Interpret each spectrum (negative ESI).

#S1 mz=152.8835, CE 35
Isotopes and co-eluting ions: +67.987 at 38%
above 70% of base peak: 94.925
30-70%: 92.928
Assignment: Likely inorganic or metal-containing ion. tR 0.7 min.

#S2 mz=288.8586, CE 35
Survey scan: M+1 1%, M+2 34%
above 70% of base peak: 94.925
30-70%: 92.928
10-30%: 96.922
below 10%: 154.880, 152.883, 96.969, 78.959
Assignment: Likely inorganic or metal-containing ion. tR 0.7 min.

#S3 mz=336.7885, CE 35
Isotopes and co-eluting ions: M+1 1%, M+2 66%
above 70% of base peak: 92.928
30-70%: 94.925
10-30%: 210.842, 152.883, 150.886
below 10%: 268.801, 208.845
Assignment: Likely inorganic or metal-containing ion. tR 0.7 min.

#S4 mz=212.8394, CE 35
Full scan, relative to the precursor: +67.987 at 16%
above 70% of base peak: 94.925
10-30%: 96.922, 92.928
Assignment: Likely inorganic or metal-containing ion. A better scan would help confirm this. tR 0.7 min.

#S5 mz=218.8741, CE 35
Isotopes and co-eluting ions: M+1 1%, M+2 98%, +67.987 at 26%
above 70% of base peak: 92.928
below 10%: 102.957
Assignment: Likely inorganic or metal-containing ion. tR 0.7 min.

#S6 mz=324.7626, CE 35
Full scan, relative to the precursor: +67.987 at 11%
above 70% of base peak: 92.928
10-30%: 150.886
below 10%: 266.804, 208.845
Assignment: Likely inorganic or metal-containing ion. tR 0.7 min.

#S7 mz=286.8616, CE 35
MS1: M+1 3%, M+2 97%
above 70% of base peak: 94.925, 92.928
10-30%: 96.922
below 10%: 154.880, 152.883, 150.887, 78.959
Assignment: Likely inorganic or metal-containing ion. tR 0.7 min.

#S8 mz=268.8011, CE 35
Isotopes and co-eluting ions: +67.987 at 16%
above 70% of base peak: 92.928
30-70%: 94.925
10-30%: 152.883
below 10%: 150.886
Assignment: Likely inorganic or metal-containing ion. tR 0.7 min.

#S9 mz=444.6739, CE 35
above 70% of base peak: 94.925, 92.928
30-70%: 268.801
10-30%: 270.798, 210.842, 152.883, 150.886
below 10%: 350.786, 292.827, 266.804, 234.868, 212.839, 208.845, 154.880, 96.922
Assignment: Likely inorganic or metal-containing ion. tR 0.7 min.

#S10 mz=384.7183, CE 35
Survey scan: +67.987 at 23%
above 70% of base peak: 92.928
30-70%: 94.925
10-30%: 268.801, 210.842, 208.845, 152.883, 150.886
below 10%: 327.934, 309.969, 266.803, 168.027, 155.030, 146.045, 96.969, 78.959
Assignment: Likely inorganic or metal-containing ion. tR 0.7 min.

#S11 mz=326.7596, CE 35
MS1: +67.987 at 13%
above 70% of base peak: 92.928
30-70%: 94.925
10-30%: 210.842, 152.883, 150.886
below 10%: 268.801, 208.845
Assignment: Likely inorganic or metal-containing ion. tR 0.7 min.

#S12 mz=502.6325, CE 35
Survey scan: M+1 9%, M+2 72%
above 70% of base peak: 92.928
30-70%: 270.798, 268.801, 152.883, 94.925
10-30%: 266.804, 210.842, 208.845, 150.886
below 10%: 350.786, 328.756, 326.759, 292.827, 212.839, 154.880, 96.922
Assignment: Likely inorganic or metal-containing ion. tR 0.7 min.

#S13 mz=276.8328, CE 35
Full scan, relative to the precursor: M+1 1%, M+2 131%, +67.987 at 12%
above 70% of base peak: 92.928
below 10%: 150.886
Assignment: Likely inorganic or metal-containing ion. tR 0.7 min.

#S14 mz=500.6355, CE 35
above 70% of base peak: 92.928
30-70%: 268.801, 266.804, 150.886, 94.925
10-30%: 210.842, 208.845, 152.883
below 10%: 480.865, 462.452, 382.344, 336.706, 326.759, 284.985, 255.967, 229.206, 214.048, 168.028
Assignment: Likely inorganic or metal-containing ion. tR 0.7 min.

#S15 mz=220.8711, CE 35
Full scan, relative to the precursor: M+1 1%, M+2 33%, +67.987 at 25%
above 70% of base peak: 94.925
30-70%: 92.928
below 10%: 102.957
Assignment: Likely inorganic or metal-containing ion. tR 0.7 min.

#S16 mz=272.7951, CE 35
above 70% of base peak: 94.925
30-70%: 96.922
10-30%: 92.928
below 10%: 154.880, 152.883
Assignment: Likely inorganic or metal-containing ion. tR 0.7 min.

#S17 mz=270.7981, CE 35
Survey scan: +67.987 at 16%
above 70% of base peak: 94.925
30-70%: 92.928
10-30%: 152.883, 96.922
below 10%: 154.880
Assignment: Likely inorganic or metal-containing ion. tR 0.7 min.

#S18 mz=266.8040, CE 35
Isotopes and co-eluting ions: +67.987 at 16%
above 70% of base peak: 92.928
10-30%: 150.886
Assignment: Probably not a sample metabolite as such: salt cluster ion, Cl5Na4-. tR 0.7 min.

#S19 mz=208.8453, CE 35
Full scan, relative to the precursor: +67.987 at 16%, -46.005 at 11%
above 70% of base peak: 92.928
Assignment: Likely inorganic or metal-containing ion. A better scan would help confirm this. tR 0.7 min.

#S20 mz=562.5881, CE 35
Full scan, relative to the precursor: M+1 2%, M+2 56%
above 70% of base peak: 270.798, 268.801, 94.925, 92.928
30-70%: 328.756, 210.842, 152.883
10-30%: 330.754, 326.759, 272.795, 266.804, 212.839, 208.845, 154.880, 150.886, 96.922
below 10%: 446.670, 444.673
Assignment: Likely inorganic or metal-containing ion. tR 0.7 min.

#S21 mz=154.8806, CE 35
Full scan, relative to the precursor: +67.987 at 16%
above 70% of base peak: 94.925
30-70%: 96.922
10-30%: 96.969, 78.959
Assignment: Likely inorganic or metal-containing ion. tR 0.7 min.

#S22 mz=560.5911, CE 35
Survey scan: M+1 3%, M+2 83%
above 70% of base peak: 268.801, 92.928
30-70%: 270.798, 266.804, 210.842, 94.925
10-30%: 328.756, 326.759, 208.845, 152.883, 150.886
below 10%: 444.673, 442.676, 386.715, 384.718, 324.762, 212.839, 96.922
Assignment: Likely inorganic or metal-containing ion. tR 0.7 min.

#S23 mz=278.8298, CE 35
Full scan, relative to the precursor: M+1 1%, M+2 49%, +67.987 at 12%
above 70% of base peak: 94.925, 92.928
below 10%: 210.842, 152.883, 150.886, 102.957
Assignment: Likely inorganic or metal-containing ion. tR 0.6 min.

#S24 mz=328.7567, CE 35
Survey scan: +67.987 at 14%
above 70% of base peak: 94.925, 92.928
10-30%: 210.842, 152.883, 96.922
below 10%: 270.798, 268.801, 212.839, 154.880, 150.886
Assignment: Likely inorganic or metal-containing ion. tR 0.7 min.

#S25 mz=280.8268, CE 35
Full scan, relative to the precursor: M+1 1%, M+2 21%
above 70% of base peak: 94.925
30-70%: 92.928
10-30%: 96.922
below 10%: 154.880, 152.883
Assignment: Likely inorganic or metal-containing ion. tR 0.7 min.

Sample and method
Organism or sample type: Vibrio cholerae
Acquired on: Thermo Fusion Orbitrap
Material: bacterial cells
Method: rp neg
Strain: N16961 background
This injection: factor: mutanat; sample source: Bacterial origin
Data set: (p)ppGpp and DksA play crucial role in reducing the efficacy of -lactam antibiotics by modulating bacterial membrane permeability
